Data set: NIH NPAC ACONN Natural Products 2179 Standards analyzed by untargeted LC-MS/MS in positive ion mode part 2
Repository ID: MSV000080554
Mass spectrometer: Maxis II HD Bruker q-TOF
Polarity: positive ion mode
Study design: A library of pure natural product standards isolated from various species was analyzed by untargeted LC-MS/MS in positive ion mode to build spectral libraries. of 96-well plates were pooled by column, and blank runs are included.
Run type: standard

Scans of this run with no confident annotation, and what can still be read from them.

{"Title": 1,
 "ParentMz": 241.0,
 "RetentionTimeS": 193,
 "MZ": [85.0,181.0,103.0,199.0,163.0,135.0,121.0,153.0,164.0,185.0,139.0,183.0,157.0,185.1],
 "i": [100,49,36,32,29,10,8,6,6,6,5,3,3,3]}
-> Reads as inorganic or metal-containing ion. (p = 0.80)

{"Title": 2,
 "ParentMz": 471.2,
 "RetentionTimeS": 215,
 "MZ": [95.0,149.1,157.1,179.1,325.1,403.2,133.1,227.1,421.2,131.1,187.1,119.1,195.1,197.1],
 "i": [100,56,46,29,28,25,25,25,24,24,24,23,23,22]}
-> Best ion formula, uncertain: C27H35O7+. This scan alone may not settle the call. (p = 0.67)

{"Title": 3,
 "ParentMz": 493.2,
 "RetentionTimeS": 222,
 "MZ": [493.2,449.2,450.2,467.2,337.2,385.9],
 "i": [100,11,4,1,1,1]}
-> Best ion formula, uncertain: C29H33O7+. This ion alone may not settle the call. (p = 0.77)

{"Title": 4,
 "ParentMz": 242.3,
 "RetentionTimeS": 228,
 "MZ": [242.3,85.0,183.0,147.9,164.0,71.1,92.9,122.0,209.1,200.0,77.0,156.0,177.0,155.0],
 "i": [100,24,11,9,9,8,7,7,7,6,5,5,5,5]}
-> Best ion formula, uncertain: C16H36N+. This scan alone may not settle the call.

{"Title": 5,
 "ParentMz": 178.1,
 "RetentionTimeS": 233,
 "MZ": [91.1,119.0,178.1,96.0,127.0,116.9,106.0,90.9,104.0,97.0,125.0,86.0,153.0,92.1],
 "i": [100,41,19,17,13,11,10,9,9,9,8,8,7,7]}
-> Best ion formula, uncertain: C11H16NO+. (p = 0.74)

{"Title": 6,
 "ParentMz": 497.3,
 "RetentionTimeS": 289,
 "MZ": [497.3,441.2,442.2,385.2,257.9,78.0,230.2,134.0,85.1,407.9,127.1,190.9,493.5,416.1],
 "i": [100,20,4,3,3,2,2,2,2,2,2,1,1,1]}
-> Likely formula C28H43O4P ([M+Na]+, ion C28H43NaO4P+). Likely class: Organic phosphoric acids and derivatives. This ion alone may not settle the call. (p = 0.85)

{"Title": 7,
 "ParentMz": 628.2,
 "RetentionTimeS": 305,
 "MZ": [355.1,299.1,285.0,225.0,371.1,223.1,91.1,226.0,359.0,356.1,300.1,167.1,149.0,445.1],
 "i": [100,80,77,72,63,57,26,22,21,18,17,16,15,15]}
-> Reads as siloxane background ion. (p = 0.95)

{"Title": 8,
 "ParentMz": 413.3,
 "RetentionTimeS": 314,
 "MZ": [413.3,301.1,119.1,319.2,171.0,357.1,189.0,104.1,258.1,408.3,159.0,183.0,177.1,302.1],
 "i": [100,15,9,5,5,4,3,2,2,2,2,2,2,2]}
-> Best ion formula, uncertain: C24H38NaO4+. This scan alone may not settle the call. (p = 0.89).
Possible structures for C24H38O4 [M+Na]+ (probability): 0.30 Dioctyl Phthalate, CCCCCCCCOC(=O)c1ccccc1C(=O)OCCCCCCCC | 0.09 Diisooctyl phthalate, CC(C)CCCCCOC(=O)c1ccccc1C(=O)OCCCCCC(C)C | 0.03 CCCCCCC(C)OC(=O)c1ccccc1C(=O)OC(C)CCCCCC | 0.58 not listed

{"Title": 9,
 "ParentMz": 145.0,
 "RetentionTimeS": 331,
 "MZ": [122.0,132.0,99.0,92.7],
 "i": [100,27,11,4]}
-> Likely chromium adduct ion: CrC2H7NO3+. This scan alone may not settle the call. (p = 0.76)

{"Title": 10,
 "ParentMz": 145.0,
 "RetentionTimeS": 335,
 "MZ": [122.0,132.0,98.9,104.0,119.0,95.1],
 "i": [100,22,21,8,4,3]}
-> Likely iron adduct ion: FeC3H7NO2+. This scan alone may not settle the call. (p = 0.86)

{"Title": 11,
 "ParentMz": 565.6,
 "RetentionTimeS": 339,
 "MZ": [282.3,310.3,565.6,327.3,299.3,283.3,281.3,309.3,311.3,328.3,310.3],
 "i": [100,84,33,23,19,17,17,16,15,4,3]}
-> Tentatively N-[2-(hexadecanoylamino)ethyl]octadecanamide, CCCCCCCCCCCCCCCCCC(=O)NCCNC(=O)CCCCCCCCCCCCCCC or a related isomer (C36H72N2O2, [M+H]+). This scan alone may not settle the call. (p = 0.69).
Possible structures for C36H72N2O2 [M+H]+ (probability): 0.69 N-[2-(hexadecanoylamino)ethyl]octadecanamide, CCCCCCCCCCCCCCCCCC(=O)NCCNC(=O)CCCCCCCCCCCCCCC | 0.31 not listed

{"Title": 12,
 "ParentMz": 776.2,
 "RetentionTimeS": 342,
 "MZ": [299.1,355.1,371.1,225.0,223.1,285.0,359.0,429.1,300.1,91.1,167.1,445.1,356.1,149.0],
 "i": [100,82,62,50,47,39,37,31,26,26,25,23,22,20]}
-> Reads as siloxane background ion. This scan alone may not settle the call. (p = 0.89)

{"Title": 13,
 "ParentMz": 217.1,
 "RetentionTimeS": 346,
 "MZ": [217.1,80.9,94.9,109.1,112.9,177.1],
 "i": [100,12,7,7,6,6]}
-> Reads as inorganic or metal-containing ion. This scan alone may not settle the call. (p = 0.70)

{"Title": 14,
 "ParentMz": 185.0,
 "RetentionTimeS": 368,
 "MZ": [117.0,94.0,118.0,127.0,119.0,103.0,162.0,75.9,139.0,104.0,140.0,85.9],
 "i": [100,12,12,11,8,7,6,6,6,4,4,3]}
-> Reads as inorganic or metal-containing ion. (p = 0.80)

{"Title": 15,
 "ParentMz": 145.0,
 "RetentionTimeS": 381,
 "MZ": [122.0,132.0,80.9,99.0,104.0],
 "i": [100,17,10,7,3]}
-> Best ion formula, uncertain: C5H2N2NaS+. This scan alone may not settle the call.

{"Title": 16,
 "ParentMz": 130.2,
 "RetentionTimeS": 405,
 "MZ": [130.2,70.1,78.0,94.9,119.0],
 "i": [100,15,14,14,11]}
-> Best ion formula, uncertain: C8H20N+.

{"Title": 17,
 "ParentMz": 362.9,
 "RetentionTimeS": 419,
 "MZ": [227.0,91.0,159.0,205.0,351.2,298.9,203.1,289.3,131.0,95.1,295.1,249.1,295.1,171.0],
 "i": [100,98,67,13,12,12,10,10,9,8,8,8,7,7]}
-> Reads as inorganic or metal-containing ion. (p = 0.80)

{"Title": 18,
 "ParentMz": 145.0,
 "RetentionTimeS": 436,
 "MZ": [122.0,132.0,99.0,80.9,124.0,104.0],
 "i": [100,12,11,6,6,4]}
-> Best ion formula, uncertain: C5H2N2NaS+. This scan alone may not settle the call.

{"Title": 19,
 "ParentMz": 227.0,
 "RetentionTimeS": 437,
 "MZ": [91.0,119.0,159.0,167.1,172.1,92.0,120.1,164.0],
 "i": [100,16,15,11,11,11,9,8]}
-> Likely salt cluster ion: C3HO4F3Na3+. This scan alone may not settle the call. (p = 0.90)

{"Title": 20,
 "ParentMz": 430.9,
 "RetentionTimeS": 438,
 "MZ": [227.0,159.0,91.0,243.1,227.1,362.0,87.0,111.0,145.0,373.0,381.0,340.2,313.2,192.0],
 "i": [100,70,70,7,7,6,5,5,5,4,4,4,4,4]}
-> Reads as inorganic or metal-containing ion. (p = 0.80)

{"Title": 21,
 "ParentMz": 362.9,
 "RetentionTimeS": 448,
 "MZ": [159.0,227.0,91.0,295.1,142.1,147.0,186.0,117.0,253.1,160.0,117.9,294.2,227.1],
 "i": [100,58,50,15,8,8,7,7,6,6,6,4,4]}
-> Likely salt cluster ion: C2H9O10SNa6+. (p = 0.97)

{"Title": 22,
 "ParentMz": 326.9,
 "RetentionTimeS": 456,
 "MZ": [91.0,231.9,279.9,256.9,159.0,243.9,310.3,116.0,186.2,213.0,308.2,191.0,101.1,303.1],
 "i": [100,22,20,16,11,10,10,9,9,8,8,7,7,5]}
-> Reads as inorganic or metal-containing ion. This scan alone may not settle the call. (p = 0.70)

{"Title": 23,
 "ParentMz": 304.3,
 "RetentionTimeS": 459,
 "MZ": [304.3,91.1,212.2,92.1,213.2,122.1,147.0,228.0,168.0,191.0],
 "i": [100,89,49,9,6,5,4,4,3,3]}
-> Best ion formula, uncertain: C21H38N+. (p = 0.79)

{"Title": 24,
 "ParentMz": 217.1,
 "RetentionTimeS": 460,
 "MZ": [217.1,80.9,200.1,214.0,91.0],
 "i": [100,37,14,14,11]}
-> Reads as inorganic or metal-containing ion. This scan alone may not settle the call. (p = 0.74)

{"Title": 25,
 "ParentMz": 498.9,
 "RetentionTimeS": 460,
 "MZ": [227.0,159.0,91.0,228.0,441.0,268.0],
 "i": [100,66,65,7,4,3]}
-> Likely salt cluster ion: C7H3O10F6Na6+. (p = 0.96)

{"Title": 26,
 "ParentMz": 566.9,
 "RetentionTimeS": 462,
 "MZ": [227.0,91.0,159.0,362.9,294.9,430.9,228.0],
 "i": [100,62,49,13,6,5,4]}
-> Reads as inorganic or metal-containing ion. (p = 0.80)

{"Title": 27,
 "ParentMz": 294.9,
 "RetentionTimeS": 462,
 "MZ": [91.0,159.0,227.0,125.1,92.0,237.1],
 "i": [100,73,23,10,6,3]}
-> Reads as inorganic or metal-containing ion. (p = 0.80)

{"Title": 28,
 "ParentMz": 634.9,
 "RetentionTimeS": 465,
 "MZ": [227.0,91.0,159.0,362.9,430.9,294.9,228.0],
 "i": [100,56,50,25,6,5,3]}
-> Reads as inorganic or metal-containing ion. (p = 0.80)

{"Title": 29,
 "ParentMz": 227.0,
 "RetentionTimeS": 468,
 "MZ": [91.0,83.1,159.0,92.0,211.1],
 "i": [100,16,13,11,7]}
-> Likely salt cluster ion: C3HO4F3Na3+. This scan alone may not settle the call. (p = 0.85)
